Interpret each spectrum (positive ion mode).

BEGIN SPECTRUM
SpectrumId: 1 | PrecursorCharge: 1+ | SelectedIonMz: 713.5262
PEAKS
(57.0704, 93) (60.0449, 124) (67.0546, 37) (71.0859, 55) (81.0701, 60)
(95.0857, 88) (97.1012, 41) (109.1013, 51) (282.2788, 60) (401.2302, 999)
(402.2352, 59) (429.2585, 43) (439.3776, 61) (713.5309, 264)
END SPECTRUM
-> Low-mass fragments fit 109.1013 C8H13+, 95.0857 C7H11+, 81.0701 C6H9+, 71.0859 C5H11+, 60.0449 C2H6NO+, 57.0704 C4H9+. tR 446 s.

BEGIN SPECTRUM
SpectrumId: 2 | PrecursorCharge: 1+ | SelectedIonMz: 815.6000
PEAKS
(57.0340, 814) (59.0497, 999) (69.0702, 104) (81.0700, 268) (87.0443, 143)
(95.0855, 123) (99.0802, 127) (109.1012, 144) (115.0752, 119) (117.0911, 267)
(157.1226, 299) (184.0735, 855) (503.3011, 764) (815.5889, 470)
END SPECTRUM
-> Low-mass fragments fit 109.1012 C8H13+, 95.0855 C7H11+, 87.0443 C4H7O2+, 81.0700 C6H9+, 69.0702 C5H9+, 59.0497 C3H7O+, 57.0340 C3H5O+. tR 442 s.

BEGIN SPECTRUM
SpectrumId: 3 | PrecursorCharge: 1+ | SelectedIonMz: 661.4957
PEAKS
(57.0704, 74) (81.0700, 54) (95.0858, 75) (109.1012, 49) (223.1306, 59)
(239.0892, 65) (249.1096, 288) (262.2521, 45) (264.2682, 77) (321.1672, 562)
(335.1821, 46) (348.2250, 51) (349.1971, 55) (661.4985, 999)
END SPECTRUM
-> Low-mass fragments fit 109.1012 C8H13+, 95.0858 C7H11+, 81.0700 C6H9+, 57.0704 C4H9+. tR 445 s.

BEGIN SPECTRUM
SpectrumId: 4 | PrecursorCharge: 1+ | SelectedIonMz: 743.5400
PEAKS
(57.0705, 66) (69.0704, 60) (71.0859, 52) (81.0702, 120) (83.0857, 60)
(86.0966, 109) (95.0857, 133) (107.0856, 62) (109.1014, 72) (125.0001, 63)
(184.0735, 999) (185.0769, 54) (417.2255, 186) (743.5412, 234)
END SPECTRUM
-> Low-mass fragments fit 109.1014 C8H13+, 107.0856 C8H11+, 95.0857 C7H11+, 86.0966 C5H12N+, 83.0857 C6H11+, 81.0702 C6H9+, 71.0859 C5H11+, 69.0704 C5H9+, 57.0705 C4H9+. tR 449 s.

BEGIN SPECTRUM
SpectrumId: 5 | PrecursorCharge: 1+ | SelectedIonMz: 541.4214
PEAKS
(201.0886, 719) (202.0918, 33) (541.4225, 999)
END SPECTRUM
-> Ion C30H62KO5+, likely [M+K]+ of C30H62O5; structure open. This ion alone may not settle the call. tR 440 s.
Assigned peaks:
  541.4225 = C30H62KO5+ (precursor)
  201.0886 = C8H18KO3+

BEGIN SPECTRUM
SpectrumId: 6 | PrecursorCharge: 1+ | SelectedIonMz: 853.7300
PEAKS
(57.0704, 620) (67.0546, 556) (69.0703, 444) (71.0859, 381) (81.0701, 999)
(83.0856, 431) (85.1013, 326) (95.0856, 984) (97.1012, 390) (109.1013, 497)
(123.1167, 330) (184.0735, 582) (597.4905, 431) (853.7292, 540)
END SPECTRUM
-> Low-mass fragments fit 123.1167 C9H15+, 109.1013 C8H13+, 97.1012 C7H13+, 95.0856 C7H11+, 85.1013 C6H13+, 83.0856 C6H11+, 81.0701 C6H9+, 71.0859 C5H11+, 69.0703 C5H9+, 67.0546 C5H7+, 57.0704 C4H9+. tR 447 s.

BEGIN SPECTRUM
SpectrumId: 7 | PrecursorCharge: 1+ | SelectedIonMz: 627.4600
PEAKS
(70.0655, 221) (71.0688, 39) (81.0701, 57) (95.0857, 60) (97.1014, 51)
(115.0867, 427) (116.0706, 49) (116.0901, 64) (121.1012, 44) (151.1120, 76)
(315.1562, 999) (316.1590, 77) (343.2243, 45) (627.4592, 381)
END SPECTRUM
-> Formula candidates: C34H63N2O8+ (87% of fragment height). Low-mass fragments fit 115.0867 C5H11N2O+, 97.1014 C7H13+, 95.0857 C7H11+, 81.0701 C6H9+, 70.0655 C4H8N+. Often a marker: 70.0655 (proline immonium); isomers are possible. tR 446 s.

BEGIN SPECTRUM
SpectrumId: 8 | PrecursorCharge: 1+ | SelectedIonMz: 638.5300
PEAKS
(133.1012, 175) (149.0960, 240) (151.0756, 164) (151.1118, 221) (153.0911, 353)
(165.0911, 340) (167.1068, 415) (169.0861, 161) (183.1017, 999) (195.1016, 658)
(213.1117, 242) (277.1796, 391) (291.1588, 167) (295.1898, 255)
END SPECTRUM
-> No confident match or formula. tR 437 s.

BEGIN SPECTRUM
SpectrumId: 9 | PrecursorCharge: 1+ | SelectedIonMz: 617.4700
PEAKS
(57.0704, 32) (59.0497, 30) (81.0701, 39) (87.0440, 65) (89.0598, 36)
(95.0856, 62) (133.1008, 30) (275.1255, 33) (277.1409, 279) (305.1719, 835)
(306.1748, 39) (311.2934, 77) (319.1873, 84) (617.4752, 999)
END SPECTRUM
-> Low-mass fragments fit 95.0856 C7H11+, 87.0440 C4H7O2+. tR 439 s.

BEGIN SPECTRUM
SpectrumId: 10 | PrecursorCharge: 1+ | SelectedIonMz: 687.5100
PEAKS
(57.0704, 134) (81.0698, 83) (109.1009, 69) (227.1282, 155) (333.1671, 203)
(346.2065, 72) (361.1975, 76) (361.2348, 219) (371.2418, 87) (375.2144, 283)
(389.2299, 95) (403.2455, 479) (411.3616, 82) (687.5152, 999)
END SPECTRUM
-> Low-mass fragments fit 109.1009 C8H13+, 81.0698 C6H9+, 57.0704 C4H9+. tR 445 s.

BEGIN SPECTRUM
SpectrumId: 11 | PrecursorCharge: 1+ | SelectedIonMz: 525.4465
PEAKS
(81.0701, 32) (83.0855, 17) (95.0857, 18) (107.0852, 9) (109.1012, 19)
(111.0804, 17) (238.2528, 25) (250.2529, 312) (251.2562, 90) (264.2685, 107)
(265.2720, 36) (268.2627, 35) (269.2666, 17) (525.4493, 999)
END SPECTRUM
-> The ion is C30H62NaO5+. This ion alone may not settle the call. tR 438 s.

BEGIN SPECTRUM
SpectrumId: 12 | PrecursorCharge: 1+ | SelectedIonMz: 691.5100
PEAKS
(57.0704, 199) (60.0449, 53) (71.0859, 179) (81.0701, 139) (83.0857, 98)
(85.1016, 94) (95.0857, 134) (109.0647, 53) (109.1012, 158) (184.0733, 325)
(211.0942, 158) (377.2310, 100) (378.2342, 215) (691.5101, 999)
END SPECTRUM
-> Low-mass fragments fit 109.1012 C8H13+, 95.0857 C7H11+, 85.1016 C6H13+, 83.0857 C6H11+, 81.0701 C6H9+, 71.0859 C5H11+, 60.0449 C2H6NO+, 57.0704 C4H9+. tR 448 s.

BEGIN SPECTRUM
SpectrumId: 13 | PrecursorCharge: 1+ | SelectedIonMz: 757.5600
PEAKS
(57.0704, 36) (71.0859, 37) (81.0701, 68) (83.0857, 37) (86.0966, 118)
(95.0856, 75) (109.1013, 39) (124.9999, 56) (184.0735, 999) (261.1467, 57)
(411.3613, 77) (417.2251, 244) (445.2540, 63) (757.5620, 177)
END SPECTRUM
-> Low-mass fragments fit 95.0856 C7H11+, 86.0966 C5H12N+, 81.0701 C6H9+. tR 444 s.

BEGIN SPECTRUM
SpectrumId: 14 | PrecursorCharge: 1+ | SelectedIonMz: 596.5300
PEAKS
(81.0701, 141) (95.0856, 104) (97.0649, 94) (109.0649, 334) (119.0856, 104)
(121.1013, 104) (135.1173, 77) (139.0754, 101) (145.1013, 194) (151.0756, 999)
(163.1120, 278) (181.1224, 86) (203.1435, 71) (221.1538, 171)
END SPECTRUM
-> Low-mass fragments fit 145.1013 C11H13+, 135.1173 C10H15+, 119.0856 C9H11+, 95.0856 C7H11+, 81.0701 C6H9+. tR 448 s.

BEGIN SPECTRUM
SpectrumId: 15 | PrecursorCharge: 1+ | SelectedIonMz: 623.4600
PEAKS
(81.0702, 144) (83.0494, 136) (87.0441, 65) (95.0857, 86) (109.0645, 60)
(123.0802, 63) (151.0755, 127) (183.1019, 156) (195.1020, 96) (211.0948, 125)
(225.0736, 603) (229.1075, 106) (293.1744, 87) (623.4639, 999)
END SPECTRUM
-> Best ion formula, uncertain: C38H64NaO5+. This ion alone may not settle the call. tR 448 s.
Assigned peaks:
  623.4639 = C38H64NaO5+ (precursor)
  229.1075 = C11H17O5+
  225.0736 = C9H14NaO5+
  211.0948 = C9H16NaO4+
  195.1020 = C11H15O3+
  183.1019 = C10H15O3+
  151.0755 = C9H11O2+
  109.0645 = C7H9O+
  95.0857 = C7H11+
  87.0441 = C4H7O2+
  83.0494 = C5H7O+
  81.0702 = C6H9+

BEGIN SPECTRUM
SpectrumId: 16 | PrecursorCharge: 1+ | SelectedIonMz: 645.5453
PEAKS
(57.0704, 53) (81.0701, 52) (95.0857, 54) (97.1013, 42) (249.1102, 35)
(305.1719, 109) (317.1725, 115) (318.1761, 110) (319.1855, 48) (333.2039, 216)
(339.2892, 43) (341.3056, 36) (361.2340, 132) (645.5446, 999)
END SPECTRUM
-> Low-mass fragments fit 97.1013 C7H13+, 95.0857 C7H11+, 81.0701 C6H9+, 57.0704 C4H9+. tR 446 s.

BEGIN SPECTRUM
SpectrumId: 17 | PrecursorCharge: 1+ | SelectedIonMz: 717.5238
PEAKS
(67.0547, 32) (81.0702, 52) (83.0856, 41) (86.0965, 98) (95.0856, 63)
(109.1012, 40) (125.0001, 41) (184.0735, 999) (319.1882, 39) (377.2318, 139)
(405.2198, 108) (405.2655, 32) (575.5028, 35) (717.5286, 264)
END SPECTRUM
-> Likely the lipid PE 34:2 (C39H74NO8P, [M+H]+). The selected precursor is its M+1 isotope peak. tR 444 s.

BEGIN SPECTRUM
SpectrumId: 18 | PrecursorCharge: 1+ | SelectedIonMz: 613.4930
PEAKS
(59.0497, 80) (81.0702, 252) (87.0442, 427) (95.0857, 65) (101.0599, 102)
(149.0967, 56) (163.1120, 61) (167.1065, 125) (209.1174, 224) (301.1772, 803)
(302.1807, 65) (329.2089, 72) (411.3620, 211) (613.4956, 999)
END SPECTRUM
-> Low-mass fragments fit 95.0857 C7H11+, 87.0442 C4H7O2+, 81.0702 C6H9+, 59.0497 C3H7O+. tR 438 s.

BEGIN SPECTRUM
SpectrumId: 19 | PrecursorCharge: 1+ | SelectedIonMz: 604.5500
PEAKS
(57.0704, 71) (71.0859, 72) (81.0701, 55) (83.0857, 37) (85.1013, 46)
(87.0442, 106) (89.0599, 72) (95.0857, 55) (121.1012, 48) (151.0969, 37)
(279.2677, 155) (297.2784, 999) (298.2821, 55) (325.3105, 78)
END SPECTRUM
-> Formula candidates: C35H74NO6+ (96% of fragment height). Low-mass fragments fit 95.0857 C7H11+, 89.0599 C4H9O2+, 87.0442 C4H7O2+, 81.0701 C6H9+, 71.0859 C5H11+, 57.0704 C4H9+. tR 437 s.

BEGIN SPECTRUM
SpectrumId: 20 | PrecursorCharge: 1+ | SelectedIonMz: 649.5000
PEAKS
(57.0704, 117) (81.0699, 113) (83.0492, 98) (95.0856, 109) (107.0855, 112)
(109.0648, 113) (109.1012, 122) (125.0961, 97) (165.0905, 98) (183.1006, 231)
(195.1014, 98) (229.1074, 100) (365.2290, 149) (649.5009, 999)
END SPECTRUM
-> Formula candidates: C34H69N2O9+ (100% of fragment height). Low-mass fragments fit 109.1012 C8H13+, 107.0855 C8H11+, 95.0856 C7H11+, 81.0699 C6H9+, 57.0704 C4H9+. tR 449 s.

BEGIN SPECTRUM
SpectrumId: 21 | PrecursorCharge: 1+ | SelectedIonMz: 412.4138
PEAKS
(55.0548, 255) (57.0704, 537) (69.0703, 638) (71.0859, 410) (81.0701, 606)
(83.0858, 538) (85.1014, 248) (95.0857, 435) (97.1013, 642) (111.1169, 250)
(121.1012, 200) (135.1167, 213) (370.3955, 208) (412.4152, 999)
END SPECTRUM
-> Best ion formula, uncertain: C26H54NO2+. tR 443 s.
Assigned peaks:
  412.4152 = C26H54NO2+ (precursor)
  135.1167 = C10H15+
  111.1169 = C8H15+
  97.1013 = C7H13+
  95.0857 = C7H11+
  85.1014 = C6H13+
  83.0858 = C6H11+
  81.0701 = C6H9+
  71.0859 = C5H11+
  69.0703 = C5H9+
  57.0704 = C4H9+
  55.0548 = C4H7+

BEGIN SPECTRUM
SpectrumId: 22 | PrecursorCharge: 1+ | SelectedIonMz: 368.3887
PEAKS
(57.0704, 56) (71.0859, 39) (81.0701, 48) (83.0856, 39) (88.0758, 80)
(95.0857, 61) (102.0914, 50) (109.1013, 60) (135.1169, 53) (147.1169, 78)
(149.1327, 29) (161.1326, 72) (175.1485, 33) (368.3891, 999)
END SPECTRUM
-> Tentatively tetracosanamide, CCCCCCCCCCCCCCCCCCCCCCCC(N)=O or a related isomer (C24H49NO, [M+H]+). Likely class: Fatty Acyls. This scan alone may not settle the call. tR 443 s.
Possible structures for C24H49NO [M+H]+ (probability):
  tetracosanamide, CCCCCCCCCCCCCCCCCCCCCCCC(N)=O (34%)
  not listed (66%)
Assigned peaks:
  368.3891 = C24H50NO+ (precursor)
  149.1327 = C11H17+
  135.1169 = C10H15+
  109.1013 = C8H13+
  102.0914 = C5H12NO+
  95.0857 = C7H11+
  88.0758 = C4H10NO+
  83.0856 = C6H11+
  81.0701 = C6H9+
  71.0859 = C5H11+
  57.0704 = C4H9+

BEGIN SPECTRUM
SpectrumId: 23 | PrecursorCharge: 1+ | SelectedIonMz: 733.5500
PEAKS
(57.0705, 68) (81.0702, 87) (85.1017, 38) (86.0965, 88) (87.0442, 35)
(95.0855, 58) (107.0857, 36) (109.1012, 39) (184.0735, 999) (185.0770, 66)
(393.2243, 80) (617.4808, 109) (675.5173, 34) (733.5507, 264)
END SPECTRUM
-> Ion C39H78N2O8P+, likely [M+NH4]+ of C39H74NO8P; structure open. Likely class: Glycerophospholipids. tR 440 s.
Assigned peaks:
  733.5507 = C39H78N2O8P+ (precursor)
  184.0735 = C5H15NO4P+
  95.0855 = C7H11+
  86.0965 = C5H12N+
  81.0702 = C6H9+
  57.0705 = C4H9+

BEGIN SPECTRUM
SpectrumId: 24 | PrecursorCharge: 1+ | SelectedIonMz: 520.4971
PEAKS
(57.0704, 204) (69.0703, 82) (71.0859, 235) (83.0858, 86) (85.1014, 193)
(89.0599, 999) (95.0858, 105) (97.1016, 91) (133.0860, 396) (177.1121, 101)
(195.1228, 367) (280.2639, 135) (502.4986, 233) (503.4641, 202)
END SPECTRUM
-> Tentatively 2-[2-[2-(2-docosoxyethoxy)ethoxy]ethoxy]ethanol, CCCCCCCCCCCCCCCCCCCCCCOCCOCCOCCOCCO or a related isomer (C30H62O5, [M+NH4]+). tR 438 s.
Possible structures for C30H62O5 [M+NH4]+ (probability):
  2-[2-[2-(2-docosoxyethoxy)ethoxy]ethoxy]ethanol, CCCCCCCCCCCCCCCCCCCCCCOCCOCCOCCOCCO (55%)
  not listed (45%)
Assigned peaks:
  503.4641 = C30H63O5+ (loss of NH3)
  280.2639 = C18H34NO+
  195.1228 = C8H19O5+
  97.1016 = C7H13+
  95.0858 = C7H11+
  85.1014 = C6H13+
  83.0858 = C6H11+
  71.0859 = C5H11+
  69.0703 = C5H9+
  57.0704 = C4H9+

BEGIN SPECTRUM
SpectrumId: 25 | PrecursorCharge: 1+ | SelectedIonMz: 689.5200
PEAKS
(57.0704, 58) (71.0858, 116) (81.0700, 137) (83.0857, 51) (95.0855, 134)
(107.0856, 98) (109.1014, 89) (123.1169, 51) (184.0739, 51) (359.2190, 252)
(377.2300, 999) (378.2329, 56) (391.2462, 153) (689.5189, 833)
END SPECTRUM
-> Formula candidates: C37H74N2O7P+ (97% of fragment height). Low-mass fragments fit 123.1169 C9H15+, 109.1014 C8H13+, 107.0856 C8H11+, 95.0855 C7H11+, 83.0857 C6H11+, 81.0700 C6H9+, 71.0858 C5H11+, 57.0704 C4H9+. tR 439 s.

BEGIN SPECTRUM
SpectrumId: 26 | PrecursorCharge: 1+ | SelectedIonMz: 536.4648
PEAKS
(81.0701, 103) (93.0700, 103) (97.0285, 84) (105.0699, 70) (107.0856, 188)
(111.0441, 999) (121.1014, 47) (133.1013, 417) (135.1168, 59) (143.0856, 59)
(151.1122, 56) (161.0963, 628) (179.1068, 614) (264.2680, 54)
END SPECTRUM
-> Ion C33H62NO4+, likely [M+NH4]+ of C33H58O4; structure open. tR 441 s.
Assigned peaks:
  264.2680 = C18H34N+
  179.1068 = C11H15O2+
  161.0963 = C11H13O+
  151.1122 = C10H15O+
  143.0856 = C11H11+
  135.1168 = C10H15+
  111.0441 = C6H7O2+
  107.0856 = C8H11+
  105.0699 = C8H9+
  97.0285 = C5H5O2+
  93.0700 = C7H9+
  81.0701 = C6H9+

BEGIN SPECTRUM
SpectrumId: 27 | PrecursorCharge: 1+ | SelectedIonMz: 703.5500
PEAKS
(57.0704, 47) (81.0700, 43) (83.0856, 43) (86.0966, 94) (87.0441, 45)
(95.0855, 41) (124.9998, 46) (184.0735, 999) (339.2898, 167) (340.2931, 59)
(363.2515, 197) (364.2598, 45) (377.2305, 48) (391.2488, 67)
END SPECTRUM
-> Best ion formula, uncertain: C39H77NO7P+. Likely class: Glycerophospholipids. The selected precursor is its M+1 isotope peak. tR 442 s.

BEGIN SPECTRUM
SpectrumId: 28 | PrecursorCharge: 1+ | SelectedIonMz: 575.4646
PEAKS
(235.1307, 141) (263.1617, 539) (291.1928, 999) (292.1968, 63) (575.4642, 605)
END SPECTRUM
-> Best ion formula, uncertain: C34H64NaO5+. This ion alone may not settle the call. tR 439 s.
Assigned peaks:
  575.4642 = C34H64NaO5+ (precursor)
  291.1928 = C16H28NaO3+
  263.1617 = C14H24NaO3+
  235.1307 = C12H20NaO3+

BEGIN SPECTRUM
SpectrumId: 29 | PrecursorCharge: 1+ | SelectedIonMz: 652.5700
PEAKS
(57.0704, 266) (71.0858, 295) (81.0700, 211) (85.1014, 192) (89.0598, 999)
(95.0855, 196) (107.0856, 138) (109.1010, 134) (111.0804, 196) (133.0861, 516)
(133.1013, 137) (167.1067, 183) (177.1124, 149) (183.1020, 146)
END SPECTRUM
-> Low-mass fragments fit 109.1010 C8H13+, 107.0856 C8H11+, 95.0855 C7H11+, 89.0598 C4H9O2+, 85.1014 C6H13+, 81.0700 C6H9+, 71.0858 C5H11+, 57.0704 C4H9+. Often a marker: 89.0598 (polyethylene glycol unit); isomers are possible. tR 437 s.

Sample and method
Organism or sample type: Homo sapiens
Instrument: Q Exactive
Preparation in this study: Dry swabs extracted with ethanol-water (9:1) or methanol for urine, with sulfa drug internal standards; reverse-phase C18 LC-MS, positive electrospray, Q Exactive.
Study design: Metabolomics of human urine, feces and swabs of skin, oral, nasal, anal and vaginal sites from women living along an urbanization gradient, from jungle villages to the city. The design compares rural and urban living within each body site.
Run details: extract: ethanol-water (9:1); clinical group: healthy; material: oral cavity; method: C18 positive ESI, Q Exactive
Data set: Amerindians UrbanizationGradient
Keywords: feces, urine, skin, urban
